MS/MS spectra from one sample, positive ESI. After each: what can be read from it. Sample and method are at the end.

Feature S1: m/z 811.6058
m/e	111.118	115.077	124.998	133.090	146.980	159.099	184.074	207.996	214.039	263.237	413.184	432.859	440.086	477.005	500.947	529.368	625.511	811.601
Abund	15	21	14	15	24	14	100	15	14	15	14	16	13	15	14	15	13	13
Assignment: Best ion formula, uncertain: C46H85NO8P+. The selected precursor is its M+1 isotope peak. Confidence 0.54. Observed at 431 s.

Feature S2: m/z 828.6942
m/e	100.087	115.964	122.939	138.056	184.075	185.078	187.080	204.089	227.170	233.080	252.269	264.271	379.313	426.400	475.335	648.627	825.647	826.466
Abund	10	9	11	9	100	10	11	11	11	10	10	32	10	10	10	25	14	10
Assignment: Losses from the precursor: C6H12O6 to 648.627. No confident formula. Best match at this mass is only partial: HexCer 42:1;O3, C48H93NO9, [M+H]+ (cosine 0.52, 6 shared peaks). Observed at 455 s.

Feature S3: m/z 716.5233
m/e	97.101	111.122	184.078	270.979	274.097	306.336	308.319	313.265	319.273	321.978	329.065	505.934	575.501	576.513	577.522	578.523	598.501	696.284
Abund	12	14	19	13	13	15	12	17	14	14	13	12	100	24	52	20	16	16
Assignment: Losses from the precursor: C2H8NO4P to 575.501. Assigned ions: 577.522 C37H69O4+, 576.513 C33H71NO4P+, 575.501 C37H67O4+, 97.101 C7H13+. Best ion formula, uncertain: C39H75NO8P+. Observed at 468 s.

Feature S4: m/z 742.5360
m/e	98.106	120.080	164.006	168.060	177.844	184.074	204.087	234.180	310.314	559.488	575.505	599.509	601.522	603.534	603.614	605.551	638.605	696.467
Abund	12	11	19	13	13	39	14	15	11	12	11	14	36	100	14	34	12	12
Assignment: Best ion formula, uncertain: C41H77NO8P+. Confidence 0.56. Observed at 495 s.

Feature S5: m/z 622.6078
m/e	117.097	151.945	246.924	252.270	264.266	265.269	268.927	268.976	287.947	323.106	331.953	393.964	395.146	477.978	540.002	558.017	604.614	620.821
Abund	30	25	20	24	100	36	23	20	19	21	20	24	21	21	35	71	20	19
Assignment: Best ion formula, uncertain: C40H80NO3+. This scan alone may not settle the call. Observed at 525 s.

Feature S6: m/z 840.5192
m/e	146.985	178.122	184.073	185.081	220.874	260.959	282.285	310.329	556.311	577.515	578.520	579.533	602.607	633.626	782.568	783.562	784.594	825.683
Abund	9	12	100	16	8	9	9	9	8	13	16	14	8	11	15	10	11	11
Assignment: Likely the lipid PC 40:10;O2 (C48H76NO10P, [M+H-H2O]+). Confidence 0.74. Observed at 557 s.

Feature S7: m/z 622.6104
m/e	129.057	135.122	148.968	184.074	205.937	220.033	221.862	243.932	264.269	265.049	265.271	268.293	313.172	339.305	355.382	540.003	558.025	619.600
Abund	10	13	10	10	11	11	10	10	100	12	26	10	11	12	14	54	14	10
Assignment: Assigned ions: 339.305 C25H39+, 264.269 C18H34N+. Tentatively the lipid Cer 40:1;O2 (C40H79NO3, [M+H]+). Observed at 564 s.

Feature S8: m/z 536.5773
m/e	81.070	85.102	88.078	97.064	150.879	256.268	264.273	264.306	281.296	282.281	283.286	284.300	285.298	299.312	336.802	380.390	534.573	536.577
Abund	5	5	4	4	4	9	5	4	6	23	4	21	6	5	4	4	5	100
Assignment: Best ion formula, uncertain: C36H74NO+. This scan alone may not settle the call. Observed at 598 s.

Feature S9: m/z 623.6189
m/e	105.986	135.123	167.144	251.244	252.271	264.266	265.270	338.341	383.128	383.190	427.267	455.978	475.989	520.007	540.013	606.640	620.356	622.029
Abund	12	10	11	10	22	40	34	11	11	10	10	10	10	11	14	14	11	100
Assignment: Best ion formula, uncertain: C40H80NO3+. The selected precursor is its M+1 isotope peak. Observed at 621 s.

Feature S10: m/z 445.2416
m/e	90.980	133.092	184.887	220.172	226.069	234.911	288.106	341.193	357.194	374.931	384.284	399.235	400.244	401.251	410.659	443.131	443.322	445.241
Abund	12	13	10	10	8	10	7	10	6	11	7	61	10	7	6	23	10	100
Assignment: Losses from the precursor: CO2 to 401.251, CH2O2 to 399.235. No confident formula. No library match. Observed at 729 s.

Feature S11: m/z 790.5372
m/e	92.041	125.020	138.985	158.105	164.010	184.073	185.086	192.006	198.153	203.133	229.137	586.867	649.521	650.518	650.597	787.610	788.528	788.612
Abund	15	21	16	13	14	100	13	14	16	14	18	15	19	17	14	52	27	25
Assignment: Losses from the precursor: C2H8NO4P to 649.521. Best ion formula, uncertain: C45H77NO8P+. Observed at 758 s.

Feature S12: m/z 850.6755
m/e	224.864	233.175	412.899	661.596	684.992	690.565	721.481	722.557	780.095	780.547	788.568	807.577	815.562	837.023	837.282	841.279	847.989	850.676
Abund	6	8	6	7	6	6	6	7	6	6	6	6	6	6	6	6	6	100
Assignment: Best ion formula, uncertain: C50H93NO7P+. This spectrum alone may not be enough to confirm it. Observed at 780 s.

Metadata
Instrument: maXis
Study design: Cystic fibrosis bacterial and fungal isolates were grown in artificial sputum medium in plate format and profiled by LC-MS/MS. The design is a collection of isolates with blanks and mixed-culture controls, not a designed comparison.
This injection: run type: blank
Project: CF Strains ASM Media
Repository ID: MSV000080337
